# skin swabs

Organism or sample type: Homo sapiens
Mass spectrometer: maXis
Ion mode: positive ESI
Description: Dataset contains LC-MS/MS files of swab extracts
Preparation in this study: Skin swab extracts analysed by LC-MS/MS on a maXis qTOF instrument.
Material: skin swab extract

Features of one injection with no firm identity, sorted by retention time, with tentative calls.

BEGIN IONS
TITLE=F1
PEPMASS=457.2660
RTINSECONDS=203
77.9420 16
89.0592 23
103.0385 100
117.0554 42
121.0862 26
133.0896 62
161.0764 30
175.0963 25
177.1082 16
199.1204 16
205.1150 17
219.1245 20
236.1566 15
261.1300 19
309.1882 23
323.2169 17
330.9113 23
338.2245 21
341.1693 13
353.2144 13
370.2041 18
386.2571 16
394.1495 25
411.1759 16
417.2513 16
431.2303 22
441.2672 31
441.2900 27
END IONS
Low-mass fragments fit 103.0385 C4H7O3+, 89.0592 C4H9O2+. Often a marker: 89.0592 (polyethylene glycol unit); isomers are possible.

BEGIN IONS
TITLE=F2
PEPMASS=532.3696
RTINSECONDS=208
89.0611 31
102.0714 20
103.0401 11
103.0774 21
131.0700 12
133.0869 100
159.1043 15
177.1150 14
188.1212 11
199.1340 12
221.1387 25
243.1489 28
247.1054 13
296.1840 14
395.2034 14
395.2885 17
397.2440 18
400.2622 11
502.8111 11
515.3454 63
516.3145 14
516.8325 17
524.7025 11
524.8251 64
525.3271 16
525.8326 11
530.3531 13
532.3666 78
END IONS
Ion formula probably C24H54NO11+. This scan alone may not settle the call. Estimated probability 0.81.
Peak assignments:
- 89.0611 = C4H9O2+
- 103.0401 = C4H7O3+
- 131.0700 = C6H11O3+
- 133.0869 = C6H13O3+
- 199.1340 = C11H19O3+
- 221.1387 = C10H21O5+
- 515.3454 = C24H51O11+ (loss of NH3)
- 532.3666 = C24H54NO11+ precursor

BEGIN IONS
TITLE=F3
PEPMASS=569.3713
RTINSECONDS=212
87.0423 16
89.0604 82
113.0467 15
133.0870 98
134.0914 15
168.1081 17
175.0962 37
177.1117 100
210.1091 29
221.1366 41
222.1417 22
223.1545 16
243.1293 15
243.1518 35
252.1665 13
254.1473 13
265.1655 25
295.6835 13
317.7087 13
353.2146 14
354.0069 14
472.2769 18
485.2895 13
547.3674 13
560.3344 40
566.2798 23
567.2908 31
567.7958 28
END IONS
Low-mass fragments fit 89.0604 C4H9O2+, 87.0423 C4H7O2+. Often a marker: 89.0604 (polyethylene glycol unit); isomers are possible.

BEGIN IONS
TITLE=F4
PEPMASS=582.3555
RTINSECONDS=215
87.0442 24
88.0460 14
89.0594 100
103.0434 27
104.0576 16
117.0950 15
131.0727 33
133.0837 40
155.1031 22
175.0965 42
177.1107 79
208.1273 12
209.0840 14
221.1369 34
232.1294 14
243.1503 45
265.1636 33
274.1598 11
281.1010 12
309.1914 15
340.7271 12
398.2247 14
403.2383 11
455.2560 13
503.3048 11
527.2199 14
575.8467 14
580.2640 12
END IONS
Low-mass fragments fit 89.0594 C4H9O2+, 87.0442 C4H7O2+. Often a marker: 89.0594 (polyethylene glycol unit); isomers are possible.

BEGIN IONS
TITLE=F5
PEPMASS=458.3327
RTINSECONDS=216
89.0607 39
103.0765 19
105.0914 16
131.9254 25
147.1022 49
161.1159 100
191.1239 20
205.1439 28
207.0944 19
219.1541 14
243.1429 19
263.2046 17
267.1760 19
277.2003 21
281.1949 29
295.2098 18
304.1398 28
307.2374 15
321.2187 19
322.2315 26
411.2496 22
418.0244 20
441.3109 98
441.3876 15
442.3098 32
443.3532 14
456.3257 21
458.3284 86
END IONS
Low-mass fragments fit 105.0914 C5H13O2+, 89.0607 C4H9O2+. Often a marker: 89.0607 (polyethylene glycol unit); isomers are possible.

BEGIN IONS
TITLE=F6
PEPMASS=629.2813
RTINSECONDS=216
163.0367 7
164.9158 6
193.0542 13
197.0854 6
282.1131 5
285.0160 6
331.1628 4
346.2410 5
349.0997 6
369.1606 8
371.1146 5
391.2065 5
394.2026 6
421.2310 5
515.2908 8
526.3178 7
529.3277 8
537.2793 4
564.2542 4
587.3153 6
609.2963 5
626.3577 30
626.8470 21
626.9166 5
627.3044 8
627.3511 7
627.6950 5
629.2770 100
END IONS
Ion formula probably C28H46NaO14+. Another ion of the same compound would help confirm this.

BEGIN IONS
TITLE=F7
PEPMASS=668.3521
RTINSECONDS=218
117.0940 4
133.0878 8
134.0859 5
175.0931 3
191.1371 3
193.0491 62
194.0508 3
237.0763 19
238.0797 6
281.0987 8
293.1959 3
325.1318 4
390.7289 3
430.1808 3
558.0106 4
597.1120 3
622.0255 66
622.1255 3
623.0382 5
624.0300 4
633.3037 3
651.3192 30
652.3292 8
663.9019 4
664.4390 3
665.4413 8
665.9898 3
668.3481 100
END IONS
Likely formula C30H50O15 ([M+NH4]+, ion C30H54NO15+). This scan alone may not settle the call. Estimated probability 0.74.
Peak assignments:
- 193.0491 = C10H9O4+
- 237.0763 = C12H13O5+
- 293.1959 = C14H29O6+
- 651.3192 = C30H51O15+ (loss of NH3)
- 668.3481 = C30H54NO15+ precursor

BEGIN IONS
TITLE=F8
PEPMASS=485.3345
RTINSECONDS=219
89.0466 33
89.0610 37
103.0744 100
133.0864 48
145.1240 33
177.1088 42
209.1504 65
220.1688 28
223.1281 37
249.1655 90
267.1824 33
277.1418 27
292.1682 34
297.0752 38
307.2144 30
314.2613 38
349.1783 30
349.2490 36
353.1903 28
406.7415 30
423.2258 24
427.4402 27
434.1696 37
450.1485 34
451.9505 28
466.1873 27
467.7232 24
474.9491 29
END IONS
Low-mass fragments fit 145.1240 C8H17O2+, 89.0610 C4H9O2+. Often a marker: 89.0610 (polyethylene glycol unit); isomers are possible.
